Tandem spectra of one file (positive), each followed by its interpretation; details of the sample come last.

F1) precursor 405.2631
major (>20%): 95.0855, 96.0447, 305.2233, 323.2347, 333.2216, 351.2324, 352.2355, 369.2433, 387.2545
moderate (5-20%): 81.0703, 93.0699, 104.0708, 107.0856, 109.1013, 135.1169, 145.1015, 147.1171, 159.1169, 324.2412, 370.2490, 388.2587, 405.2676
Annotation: Ion C24H37O5+, likely [M+H]+ of C24H36O5; structure open. Likely class: Steroids and steroid derivatives. (p = 0.81). Retention 3.8 min.
Possible structures for C24H36O5 [M+H]+ (probability): 12alpha-hydroxy-3,7-diketocholanic acid, CC(CCC(=O)O)C1CCC2C3C(=O)CC4CC(=O)CCC4(C)C3CC(O)C12C: 0.15 | 3alpha,12alpha-Dihydroxy-6-oxo-5beta-chol-7-en-24-oic Acid, CC(CCC(=O)O)C1CCC2C3=CC(=O)C4CC(O)CCC4(C)C3CC(O)C21C: 0.09 | 6,7-diketolithocholic acid, CC(CCC(=O)O)C1CCC2C3C(=O)C(=O)C4CC(O)CCC4(C)C3CCC12C: 0.04 | 3alpha-Hydroxy-1,7-dioxo-5beta-cholan-24-oic Acid, CC(CCC(=O)O)C1CCC2C3C(=O)CC4CC(O)CC(=O)C4(C)C3CCC12C: 0.04 | 2beta,3beta-Dihydroxy-6-oxo-5alpha-chol-7-en-24-oic acid, CC(CCC(=O)O)C1CCC2C3=CC(=O)C4CC(O)C(O)CC4(C)C3CCC21C: 0.03 | none of these: 0.65
Fragment ions: 405.2676 C24H37O5+ (precursor) | 387.2545 C24H35O4+ loss of H2O | 369.2433 C24H33O3+ loss of 2 H2O | 351.2324 C24H31O2+ loss of 3 H2O | 333.2216 C24H29O+ loss of H8O4 | 159.1169 C12H15+ | 147.1171 C11H15+ | 145.1015 C11H13+ | 135.1169 C10H15+ | 109.1013 C8H13+ | 107.0856 C8H11+ | 95.0855 C7H11+ | 93.0699 C7H9+ | 81.0703 C6H9+

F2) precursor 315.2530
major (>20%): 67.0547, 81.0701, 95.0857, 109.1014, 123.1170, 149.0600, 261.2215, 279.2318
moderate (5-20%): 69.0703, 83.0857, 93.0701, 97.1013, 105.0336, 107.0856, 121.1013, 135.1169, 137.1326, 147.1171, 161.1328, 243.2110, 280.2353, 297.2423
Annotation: A weak lead: FA 18:1;O2, C18H34O4, [M+H]+. (p = 0.52). Retention 3.8 min.
Fragment ions: 297.2423 C18H33O3+ loss of H2O | 279.2318 C18H31O2+ loss of 2 H2O | 261.2215 C18H29O+ loss of 3 H2O | 243.2110 C18H27+ loss of H8O4 | 161.1328 C12H17+ | 147.1171 C11H15+ | 137.1326 C10H17+ | 135.1169 C10H15+ | 123.1170 C9H15+ | 121.1013 C9H13+ | 109.1014 C8H13+ | 107.0856 C8H11+ | 105.0336 C7H5O+ | 97.1013 C7H13+ | 95.0857 C7H11+ | 93.0701 C7H9+ | 83.0857 C6H11+ | 81.0701 C6H9+ | 69.0703 C5H9+ | 67.0547 C5H7+

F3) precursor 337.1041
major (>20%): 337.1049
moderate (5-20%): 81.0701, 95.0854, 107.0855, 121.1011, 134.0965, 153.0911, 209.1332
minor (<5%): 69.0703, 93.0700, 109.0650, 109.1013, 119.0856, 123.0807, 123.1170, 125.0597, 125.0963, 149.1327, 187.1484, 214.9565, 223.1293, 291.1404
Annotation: Ion formula probably C18H18NaO5+. (p = 0.84). Retention 3.8 min.
Fragment ions: 337.1049 C18H18NaO5+ (precursor) | 209.1332 C16H17+ | 153.0911 C9H13O2+ | 125.0963 C8H13O+ | 125.0597 C7H9O2+ | 123.0807 C8H11O+ | 121.1011 C9H13+ | 119.0856 C9H11+ | 109.1013 C8H13+ | 109.0650 C7H9O+ | 107.0855 C8H11+ | 95.0854 C7H11+ | 93.0700 C7H9+ | 81.0701 C6H9+ | 69.0703 C5H9+

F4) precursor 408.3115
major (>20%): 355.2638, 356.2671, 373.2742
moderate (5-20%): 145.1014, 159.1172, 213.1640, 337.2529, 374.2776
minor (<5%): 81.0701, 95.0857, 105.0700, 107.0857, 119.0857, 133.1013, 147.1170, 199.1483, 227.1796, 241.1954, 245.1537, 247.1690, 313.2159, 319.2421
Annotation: [M+NH4]+ of C24H38O4; a weak lead is 7alpha-hydroxy-3-oxo-5beta-cholan-24-oate, CC(CCC(=O)O)C1CCC2C3C(O)CC4CC(=O)CCC4(C)C3CCC12C or something close to it. Likely class: Steroids and steroid derivatives. (p = 0.69). Retention 3.7 min.
Possible structures for C24H38O4 [M+NH4]+ (probability): Apocholic acid, CC(CCC(=O)O)C1CCC2=C3CCC4CC(O)CCC4(C)C3CC(O)C21C: 0.30 | 7alpha-hydroxy-3-oxo-5beta-cholan-24-oate, CC(CCC(=O)O)C1CCC2C3C(O)CC4CC(=O)CCC4(C)C3CCC12C: 0.12 | none of these: 0.58
Fragment ions: 373.2742 C24H37O3+ loss of H2O + NH3 | 355.2638 C24H35O2+ loss of 2 H2O + NH3 | 337.2529 C24H33O+ loss of H9NO3 | 319.2421 C24H31+ loss of H11NO4 | 313.2159 C21H29O2+ loss of C3H13NO2 | 213.1640 C16H21+ | 159.1172 C12H15+ | 145.1014 C11H13+ | 107.0857 C8H11+ | 95.0857 C7H11+ | 81.0701 C6H9+

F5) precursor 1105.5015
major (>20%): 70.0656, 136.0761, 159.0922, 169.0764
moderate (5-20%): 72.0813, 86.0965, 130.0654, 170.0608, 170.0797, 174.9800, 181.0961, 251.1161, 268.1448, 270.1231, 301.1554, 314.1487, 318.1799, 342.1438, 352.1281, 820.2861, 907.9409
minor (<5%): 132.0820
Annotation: Fragments with one fitting formula: 159.0922 C10H11N2+, 136.0761 C8H10NO+, 130.0654 C9H8N+, 86.0965 C5H12N+, 72.0813 C4H10N+, 70.0656 C4H8N+. Possible markers: 159.0922 (tryptophan immonium), 136.0761 (tyrosine immonium), 70.0656 (proline immonium). No confident formula. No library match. Retention 3.7 min.

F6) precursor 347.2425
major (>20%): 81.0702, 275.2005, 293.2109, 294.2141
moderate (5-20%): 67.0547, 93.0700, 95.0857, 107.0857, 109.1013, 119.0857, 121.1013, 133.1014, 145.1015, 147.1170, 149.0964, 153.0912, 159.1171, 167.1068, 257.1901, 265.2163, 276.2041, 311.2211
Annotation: Ion C18H35O6+, likely [M+H]+ of C18H34O6; structure open. Likely class: Fatty Acyls. (p = 1.00). Retention 3.7 min.
Possible structures for C18H34O6 [M+H]+ (probability): Phloionic acid, O=C(O)CCCCCCCC(O)C(O)CCCCCCCC(=O)O: 0.30 | none of these: 0.70
Fragment ions: 311.2211 C18H31O4+ loss of 2 H2O | 293.2109 C18H29O3+ loss of 3 H2O | 275.2005 C18H27O2+ loss of H8O4 | 265.2163 C17H29O2+ loss of CH6O4 | 257.1901 C18H25O+ loss of H10O5 | 167.1068 C10H15O2+ | 159.1171 C12H15+ | 153.0912 C9H13O2+ | 149.0964 C10H13O+ | 147.1170 C11H15+ | 145.1015 C11H13+ | 133.1014 C10H13+ | 121.1013 C9H13+ | 119.0857 C9H11+ | 109.1013 C8H13+ | 107.0857 C8H11+ | 95.0857 C7H11+ | 93.0700 C7H9+ | 81.0702 C6H9+ | 67.0547 C5H7+

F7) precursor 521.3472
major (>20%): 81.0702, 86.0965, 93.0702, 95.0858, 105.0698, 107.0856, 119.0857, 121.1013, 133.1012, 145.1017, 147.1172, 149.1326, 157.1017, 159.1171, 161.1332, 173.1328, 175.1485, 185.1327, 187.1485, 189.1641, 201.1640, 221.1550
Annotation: Fragments with one fitting formula: 173.1328 C13H17+, 161.1332 C12H17+, 159.1171 C12H15+, 157.1017 C12H13+, 149.1326 C11H17+, 147.1172 C11H15+, 145.1017 C11H13+, 133.1012 C10H13+, 121.1013 C9H13+, 119.0857 C9H11+, 107.0856 C8H11+, 105.0698 C8H9+, 95.0858 C7H11+, 93.0702 C7H9+, 86.0965 C5H12N+, 81.0702 C6H9+. Possible markers: 86.0965 (leucine or isoleucine immonium). No confident formula. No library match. Retention 3.7 min.

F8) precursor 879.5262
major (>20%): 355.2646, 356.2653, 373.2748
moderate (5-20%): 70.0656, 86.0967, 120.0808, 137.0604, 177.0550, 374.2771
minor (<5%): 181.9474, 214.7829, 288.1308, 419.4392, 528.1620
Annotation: Fragments with one fitting formula: 86.0967 C5H12N+, 70.0656 C4H8N+. No confident formula. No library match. Retention 3.7 min.

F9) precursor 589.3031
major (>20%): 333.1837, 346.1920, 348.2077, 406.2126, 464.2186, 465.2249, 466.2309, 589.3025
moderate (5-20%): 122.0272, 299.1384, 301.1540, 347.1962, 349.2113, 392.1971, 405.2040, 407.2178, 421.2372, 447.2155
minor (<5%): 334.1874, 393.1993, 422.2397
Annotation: Ion C33H41N4O6+, likely [M+H]+ of C33H40N4O6; structure open. Likely class: Tetrapyrroles and derivatives. (p = 0.83). Retention 3.7 min.
Possible structures for C33H40N4O6 [M+H]+ (probability): CC=C1C(=CC2=NC(=Cc3[nH]c(CC4NC(=O)C(CC)=C4C)c(C)c3CCC(=O)O)C(CCC(=O)O)=C2C)NC(=O)C1C (in silico): 0.10 | none of these: 0.90
Fragment ions: 589.3025 C33H41N4O6+ (precursor) | 465.2249 C26H31N3O5+• | 464.2186 C26H30N3O5+ | 406.2126 C24H28N3O3+ | 405.2040 C21H29N2O6+ | 392.1971 C23H26N3O3+ | 348.2077 C22H26N3O+ | 346.1920 C22H24N3O+ | 301.1540 C17H21N2O3+ | 299.1384 C17H19N2O3+

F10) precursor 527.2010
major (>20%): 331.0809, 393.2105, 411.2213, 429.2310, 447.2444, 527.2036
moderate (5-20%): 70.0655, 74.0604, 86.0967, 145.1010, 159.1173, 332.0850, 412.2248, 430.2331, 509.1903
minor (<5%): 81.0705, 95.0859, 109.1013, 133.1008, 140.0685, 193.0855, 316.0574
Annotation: Neutral losses: SO3 to 447.2444. Fragments with one fitting formula: 159.1173 C12H15+, 145.1010 C11H13+, 86.0967 C5H12N+, 74.0604 C3H8NO+, 70.0655 C4H8N+. Formula candidates: C31H31N2O4S+, score 0.13. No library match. Retention 3.8 min.

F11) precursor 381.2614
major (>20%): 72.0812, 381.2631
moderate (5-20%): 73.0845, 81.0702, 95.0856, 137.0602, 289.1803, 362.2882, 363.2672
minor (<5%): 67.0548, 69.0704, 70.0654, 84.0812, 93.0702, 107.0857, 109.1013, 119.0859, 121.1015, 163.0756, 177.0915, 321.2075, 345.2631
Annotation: Fragments with one fitting formula: 121.1015 C9H13+, 119.0859 C9H11+, 109.1013 C8H13+, 107.0857 C8H11+, 95.0856 C7H11+, 93.0702 C7H9+, 84.0812 C5H10N+, 81.0702 C6H9+, 72.0812 C4H10N+, 70.0654 C4H8N+, 69.0704 C5H9+, 67.0548 C5H7+. No confident formula. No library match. Retention 3.8 min.

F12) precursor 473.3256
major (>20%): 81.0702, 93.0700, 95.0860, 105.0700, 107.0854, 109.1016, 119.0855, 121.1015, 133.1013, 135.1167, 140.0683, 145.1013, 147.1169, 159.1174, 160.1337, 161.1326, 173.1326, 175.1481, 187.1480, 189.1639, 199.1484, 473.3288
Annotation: Fragments with one fitting formula: 173.1326 C13H17+, 161.1326 C12H17+, 160.1337 C8H18NO2+, 159.1174 C12H15+, 147.1169 C11H15+, 145.1013 C11H13+, 135.1167 C10H15+, 133.1013 C10H13+, 121.1015 C9H13+, 119.0855 C9H11+, 109.1016 C8H13+, 107.0854 C8H11+, 105.0700 C8H9+, 95.0860 C7H11+, 93.0700 C7H9+, 81.0702 C6H9+. No confident formula. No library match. Retention 3.8 min.

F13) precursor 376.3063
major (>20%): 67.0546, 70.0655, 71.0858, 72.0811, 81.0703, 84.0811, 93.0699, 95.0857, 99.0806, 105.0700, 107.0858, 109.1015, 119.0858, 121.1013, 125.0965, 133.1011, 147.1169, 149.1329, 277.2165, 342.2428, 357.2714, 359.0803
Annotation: Ion formula probably C20H42NO5+. (p = 0.69). Retention 3.8 min.
Fragment ions: 277.2165 C18H29O2+ loss of C2H13NO3 | 149.1329 C11H17+ | 147.1169 C11H15+ | 133.1011 C10H13+ | 125.0965 C8H13O+ | 121.1013 C9H13+ | 119.0858 C9H11+ | 109.1015 C8H13+ | 107.0858 C8H11+ | 105.0700 C8H9+ | 99.0806 C6H11O+ | 95.0857 C7H11+ | 93.0699 C7H9+ | 81.0703 C6H9+ | 71.0858 C5H11+ | 67.0546 C5H7+

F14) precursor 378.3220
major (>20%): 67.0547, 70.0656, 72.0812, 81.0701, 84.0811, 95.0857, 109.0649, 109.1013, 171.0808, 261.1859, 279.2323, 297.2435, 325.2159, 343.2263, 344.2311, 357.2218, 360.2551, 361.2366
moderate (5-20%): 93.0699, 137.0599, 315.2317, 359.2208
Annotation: Ion formula probably C20H44NO5+. A better scan would help confirm this. Retention 3.8 min.

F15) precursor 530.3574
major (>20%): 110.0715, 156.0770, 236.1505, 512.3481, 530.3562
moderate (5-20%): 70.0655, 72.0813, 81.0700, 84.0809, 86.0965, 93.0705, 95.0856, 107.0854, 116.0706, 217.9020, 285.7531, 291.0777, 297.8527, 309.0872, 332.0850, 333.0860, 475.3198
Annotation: [M+H]+ of C30H47N3O5; a weak lead is His-CDCA, CC(CCC(=O)NC(Cc1cnc[nH]1)C(=O)O)C1CCC2C3C(O)CC4CC(O)CCC4(C)C3CCC12C or something close to it. Likely class: Steroids and steroid derivatives. (p = 0.57). Retention 3.8 min.
Fragment ions: 530.3562 C30H48N3O5+ (precursor) | 512.3481 C30H46N3O4+ loss of H2O | 236.1505 C10H22NO5+ | 156.0770 C6H10N3O2+ | 116.0706 C5H10NO2+ | 110.0715 C5H8N3+ | 107.0854 C8H11+ | 95.0856 C7H11+ | 93.0705 C7H9+ | 86.0965 C5H12N+ | 84.0809 C5H10N+ | 81.0700 C6H9+ | 72.0813 C4H10N+ | 70.0655 C4H8N+

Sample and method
Organism: Mus musculus
Mass spectrometer: QExactive
Strain: DBA/2J
Material: feces
Time: 2 weeks
Title: Mouse Paroxetine administration
Repository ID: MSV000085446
